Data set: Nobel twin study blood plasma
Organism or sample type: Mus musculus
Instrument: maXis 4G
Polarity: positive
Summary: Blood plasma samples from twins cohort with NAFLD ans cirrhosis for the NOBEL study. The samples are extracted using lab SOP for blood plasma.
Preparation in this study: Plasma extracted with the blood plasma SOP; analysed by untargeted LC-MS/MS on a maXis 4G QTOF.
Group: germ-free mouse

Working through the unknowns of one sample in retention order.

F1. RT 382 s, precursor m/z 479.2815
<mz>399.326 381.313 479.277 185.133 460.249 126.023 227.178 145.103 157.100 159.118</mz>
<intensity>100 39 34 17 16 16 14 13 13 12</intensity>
<label>"C27H43O2+" "" "" "C14H17+" "" "" "" "C11H13+" "" "C12H15+"</label>
What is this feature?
Best ion formula, uncertain: C27H43O5S+. A better scan would help confirm this. (p = 0.77)

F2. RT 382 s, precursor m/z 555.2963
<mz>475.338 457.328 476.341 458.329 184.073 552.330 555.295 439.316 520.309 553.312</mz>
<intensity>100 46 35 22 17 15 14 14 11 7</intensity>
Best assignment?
Ion formula C27H48NaO8S+; adduct and structure open. A better scan would help confirm this.

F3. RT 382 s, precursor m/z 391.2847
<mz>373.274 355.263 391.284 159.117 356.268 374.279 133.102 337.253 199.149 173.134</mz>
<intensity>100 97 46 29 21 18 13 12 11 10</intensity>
<label>"C24H37O3+" "C24H35O2+" "C24H39O4+ (precursor)" "C12H15+" "" "" "C10H13+" "C24H33O+" "C15H19+" "C13H17+"</label>
What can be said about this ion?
Tentatively cholic acid, CC(CCC(=O)O)C1CCC2C3C(O)CC4CC(O)CCC4(C)C3CC(O)C12C or a related isomer (C24H40O5, [M+H-H2O]+). Likely class: Steroids and steroid derivatives. (p = 0.58).
Ranked candidates: 3beta-Hydroxy-11-oxo-5beta-cholan-24-oic Acid, CC(CCC(=O)O)C1CCC2C3CCC4CC(O)CCC4(C)C3C(=O)CC12C as [M+H]+ (0.06) | cholic acid, CC(CCC(=O)O)C1CCC2C3C(O)CC4CC(O)CCC4(C)C3CC(O)C12C as [M+H-H2O]+ (0.04) | 3a,7k-chenodeoxy-cholic-acid, CC(CCC(=O)O)C1CCC2C3C(=O)CC4CC(O)CCC4(C)C3CCC12C as [M+H]+ (0.04) | something else (0.86)

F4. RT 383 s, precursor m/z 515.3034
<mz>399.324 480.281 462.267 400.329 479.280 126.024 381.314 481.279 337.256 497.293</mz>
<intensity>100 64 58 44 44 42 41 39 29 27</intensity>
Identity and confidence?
Ion formula C27H47O7S+; adduct and structure open. Some main peaks are unassigned, so the spectrum may be mixed.

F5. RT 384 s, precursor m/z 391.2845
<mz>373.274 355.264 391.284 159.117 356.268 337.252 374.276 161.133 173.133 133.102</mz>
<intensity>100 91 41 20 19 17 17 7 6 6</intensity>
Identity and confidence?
Ion formula C24H39O4+; adduct and structure open.

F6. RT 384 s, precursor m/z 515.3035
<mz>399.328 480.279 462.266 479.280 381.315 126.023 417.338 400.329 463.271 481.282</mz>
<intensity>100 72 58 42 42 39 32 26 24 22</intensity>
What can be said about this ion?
Ion formula C27H47O7S+; adduct and structure open.

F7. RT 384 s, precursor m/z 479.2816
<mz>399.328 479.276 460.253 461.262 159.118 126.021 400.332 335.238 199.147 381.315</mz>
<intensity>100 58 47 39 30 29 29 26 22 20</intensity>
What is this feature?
Mass differences fit SO3 to 399.328. Fragments with one fitting formula: 159.118 C12H15+. Formula: undetermined. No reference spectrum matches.

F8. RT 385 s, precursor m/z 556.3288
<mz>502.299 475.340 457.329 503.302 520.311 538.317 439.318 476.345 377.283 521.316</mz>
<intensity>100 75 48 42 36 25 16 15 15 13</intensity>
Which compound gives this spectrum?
Ion formula C29H50NO7S+; adduct and structure open. A better scan would help confirm this.

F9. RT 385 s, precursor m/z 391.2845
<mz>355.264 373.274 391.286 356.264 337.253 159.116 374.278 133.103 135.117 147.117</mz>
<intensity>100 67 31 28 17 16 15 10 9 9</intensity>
<label>"C24H35O2+" "" "C24H39O4+ (precursor)" "" "C24H33O+" "" "" "C10H13+" "C10H15+" ""</label>
Annotation?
Ion formula C24H39O4+; adduct and structure open. A better scan would help confirm this. (p = 0.98)

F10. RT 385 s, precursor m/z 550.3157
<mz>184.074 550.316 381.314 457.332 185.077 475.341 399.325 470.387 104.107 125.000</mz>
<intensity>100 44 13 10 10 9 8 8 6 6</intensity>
<label>"C5H15NO4P+" "C26H49NO9P+ (precursor)" "C20H46O4P+" "" "" "" "" "" "C5H14NO+" "C2H6O4P+"</label>
Identity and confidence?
Best ion formula, uncertain: C26H49NO9P+. A better scan would help confirm this. (p = 0.76)

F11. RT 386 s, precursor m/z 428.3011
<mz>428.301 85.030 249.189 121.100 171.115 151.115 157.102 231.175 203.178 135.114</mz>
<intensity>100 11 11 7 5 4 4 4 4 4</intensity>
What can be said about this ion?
Fragments with one fitting formula: 157.102 C12H13+. Formula: undetermined. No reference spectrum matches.

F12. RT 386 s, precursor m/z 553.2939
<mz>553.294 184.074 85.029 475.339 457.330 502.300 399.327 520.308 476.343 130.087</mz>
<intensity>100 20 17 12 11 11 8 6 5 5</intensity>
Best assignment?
Fragments with one fitting formula: 130.087 C6H12NO2+, 85.029 C4H5O2+. Formula: undetermined. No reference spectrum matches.

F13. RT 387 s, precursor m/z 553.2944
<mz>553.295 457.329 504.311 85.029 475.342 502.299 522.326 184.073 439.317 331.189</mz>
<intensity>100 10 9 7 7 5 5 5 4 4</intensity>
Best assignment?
Fragments with one fitting formula: 85.029 C4H5O2+. Formula: undetermined. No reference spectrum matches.

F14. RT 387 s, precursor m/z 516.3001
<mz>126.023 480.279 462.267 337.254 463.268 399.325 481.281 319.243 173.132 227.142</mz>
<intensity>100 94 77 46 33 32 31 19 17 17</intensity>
<label>"C2H8NO3S+" "C26H42NO5S+" "" "C24H33O+" "" "" "" "C24H31+" "" ""</label>
Best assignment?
Ion formula C26H46NO7S+; adduct and structure open. A better scan would help confirm this. (p = 0.93)

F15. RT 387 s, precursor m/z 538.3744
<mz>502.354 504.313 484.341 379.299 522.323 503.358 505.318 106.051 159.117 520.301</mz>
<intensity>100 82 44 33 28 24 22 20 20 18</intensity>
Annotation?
Best ion formula, uncertain: C30H52NO7+.

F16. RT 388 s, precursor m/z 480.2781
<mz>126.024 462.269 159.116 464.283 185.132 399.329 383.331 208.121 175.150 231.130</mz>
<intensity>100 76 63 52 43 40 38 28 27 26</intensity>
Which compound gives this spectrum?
Ion formula C26H42NO5S+; adduct and structure open. May be an in-source fragment.

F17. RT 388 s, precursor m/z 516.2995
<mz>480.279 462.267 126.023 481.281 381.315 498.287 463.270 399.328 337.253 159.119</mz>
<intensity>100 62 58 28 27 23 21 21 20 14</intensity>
<label>"C26H42NO5S+" "" "C2H8NO3S+" "" "" "" "" "" "C24H33O+" ""</label>
What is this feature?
[M+H]+ of C26H45NO7S; probably taurohyocholic acid, CC(CCC(=O)NCCS(=O)(=O)O)C1CCC2C3C(O)C(O)C4CC(O)CCC4(C)C3CCC12C or a near isomer. Likely class: Steroids and steroid derivatives. (p = 0.90).
Ranked candidates for C26H45NO7S [M+H]+: taurohyocholic acid, CC(CCC(=O)NCCS(=O)(=O)O)C1CCC2C3C(O)C(O)C4CC(O)CCC4(C)C3CCC12C (0.36) | CC(CCC(=O)NCCS(=O)(=O)O)C1CCC2C3CC(O)C4CC(O)CCC4(C)C3CC(O)C12C (0.07) | CC(CCC(=O)NCCS(=O)(=O)O)C1CCC2C3(O)CCC4CC(O)CCC4(C)C3CC(O)C12C (0.05) | something else (0.52)

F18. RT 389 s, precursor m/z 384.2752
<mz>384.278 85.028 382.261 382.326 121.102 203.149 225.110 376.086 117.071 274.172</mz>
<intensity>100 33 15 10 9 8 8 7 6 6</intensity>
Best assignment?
Best ion formula, uncertain: C21H38NO5+.

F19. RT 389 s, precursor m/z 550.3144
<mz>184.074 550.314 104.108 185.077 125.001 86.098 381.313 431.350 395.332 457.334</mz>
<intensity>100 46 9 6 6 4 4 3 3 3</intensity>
<label>"C5H15NO4P+" "C26H49NO9P+ (precursor)" "C5H14NO+" "" "C2H6O4P+" "" "C20H46O4P+" "" "" ""</label>
What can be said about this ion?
Likely formula C26H48NO9P ([M+H]+, ion C26H49NO9P+). Likely class: Glycerophospholipids. (p = 0.86)

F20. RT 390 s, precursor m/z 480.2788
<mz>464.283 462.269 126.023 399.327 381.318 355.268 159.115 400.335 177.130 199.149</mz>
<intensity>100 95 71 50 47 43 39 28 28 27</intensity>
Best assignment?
Best ion formula, uncertain: C26H42NO5S+.

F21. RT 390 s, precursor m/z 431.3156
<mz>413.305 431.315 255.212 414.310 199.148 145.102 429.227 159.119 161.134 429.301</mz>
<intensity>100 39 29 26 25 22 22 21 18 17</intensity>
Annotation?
Ion formula C27H43O4+; adduct and structure open.

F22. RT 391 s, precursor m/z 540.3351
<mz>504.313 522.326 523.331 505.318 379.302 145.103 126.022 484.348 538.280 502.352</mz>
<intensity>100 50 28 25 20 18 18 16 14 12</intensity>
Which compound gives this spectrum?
Best ion formula, uncertain: C29H50NO6S+. A better scan would help confirm this.

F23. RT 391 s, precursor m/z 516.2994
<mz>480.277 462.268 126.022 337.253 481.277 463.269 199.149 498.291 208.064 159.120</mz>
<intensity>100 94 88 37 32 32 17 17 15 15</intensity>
<label>"" "C26H40NO4S+" "C2H8NO3S+" "C24H33O+" "" "" "C15H19+" "C26H44NO6S+" "" ""</label>
Best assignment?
Ion formula C26H46NO7S+; adduct and structure open. Likely class: Steroids and steroid derivatives. (p = 1.00)

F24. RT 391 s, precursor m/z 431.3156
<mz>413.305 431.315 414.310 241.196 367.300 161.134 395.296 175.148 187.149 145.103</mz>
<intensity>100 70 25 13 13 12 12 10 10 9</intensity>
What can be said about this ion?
Ion formula C27H43O4+; adduct and structure open. A better scan would help confirm this.

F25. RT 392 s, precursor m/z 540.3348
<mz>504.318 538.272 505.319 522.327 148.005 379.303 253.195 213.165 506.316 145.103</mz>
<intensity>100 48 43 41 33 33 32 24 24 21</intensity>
<label>"C29H46NO4S+" "" "" "C29H48NO5S+" "" "" "" "C16H21+" "" "C11H13+"</label>
What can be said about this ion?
Best ion formula, uncertain: C29H50NO6S+. Likely class: Steroids and steroid derivatives. (p = 0.78)

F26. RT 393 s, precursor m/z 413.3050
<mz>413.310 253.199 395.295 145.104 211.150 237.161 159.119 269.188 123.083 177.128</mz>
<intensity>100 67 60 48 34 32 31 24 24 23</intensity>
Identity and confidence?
Best ion formula, uncertain: C27H41O3+.

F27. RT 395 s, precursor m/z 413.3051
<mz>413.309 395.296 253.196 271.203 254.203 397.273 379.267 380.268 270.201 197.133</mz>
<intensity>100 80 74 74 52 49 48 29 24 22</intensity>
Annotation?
Ion formula C27H41O3+; adduct and structure open.

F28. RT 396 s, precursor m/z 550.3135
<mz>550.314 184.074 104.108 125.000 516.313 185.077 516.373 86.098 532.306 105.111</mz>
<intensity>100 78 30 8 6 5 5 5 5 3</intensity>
<label>"" "C5H15NO4P+" "C5H14NO+" "C2H6O4P+" "" "" "" "C5H12N+" "C26H47NO8P+" ""</label>
What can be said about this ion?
Likely formula C26H48NO9P ([M+H]+, ion C26H49NO9P+). Likely class: Glycerophospholipids. (p = 0.85)

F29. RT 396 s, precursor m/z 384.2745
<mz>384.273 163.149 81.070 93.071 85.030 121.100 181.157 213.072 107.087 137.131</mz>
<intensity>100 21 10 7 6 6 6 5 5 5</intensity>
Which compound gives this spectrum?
Fragments with one fitting formula: 163.149 C12H19+, 107.087 C8H11+, 81.070 C6H9+. Formula: undetermined. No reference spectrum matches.

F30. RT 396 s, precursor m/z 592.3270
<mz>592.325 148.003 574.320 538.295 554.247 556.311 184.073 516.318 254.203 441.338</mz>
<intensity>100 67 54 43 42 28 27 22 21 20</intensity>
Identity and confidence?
Mass differences fit H2O to 574.320, 2 H2O to 556.311. Formula: undetermined. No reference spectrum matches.

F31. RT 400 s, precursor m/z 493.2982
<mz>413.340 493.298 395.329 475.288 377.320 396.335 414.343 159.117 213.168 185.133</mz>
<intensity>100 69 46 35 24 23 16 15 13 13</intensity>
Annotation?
Best ion formula, uncertain: C28H45O5S+. A better scan would help confirm this.

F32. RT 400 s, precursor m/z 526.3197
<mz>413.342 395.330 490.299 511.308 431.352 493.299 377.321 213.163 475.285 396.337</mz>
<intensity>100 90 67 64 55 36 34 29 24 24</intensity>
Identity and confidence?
Ion formula C28H48NO6S+; adduct and structure open. A better scan would help confirm this.

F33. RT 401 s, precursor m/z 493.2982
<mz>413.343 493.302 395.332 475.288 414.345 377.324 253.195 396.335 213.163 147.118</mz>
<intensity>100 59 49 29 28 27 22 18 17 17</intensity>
<label>"C28H45O2+" "C28H45O5S+ (precursor)" "C28H43O+" "C28H43O4S+" "" "C25H45S+" "" "" "" "C11H15+"</label>
Annotation?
Best ion formula, uncertain: C28H45O5S+. A better scan would help confirm this. (p = 0.67)

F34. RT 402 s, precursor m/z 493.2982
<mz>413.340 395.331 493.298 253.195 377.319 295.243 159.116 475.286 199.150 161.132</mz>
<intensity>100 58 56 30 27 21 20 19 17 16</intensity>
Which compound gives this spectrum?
Best ion formula, uncertain: C28H45O5S+. A better scan would help confirm this.
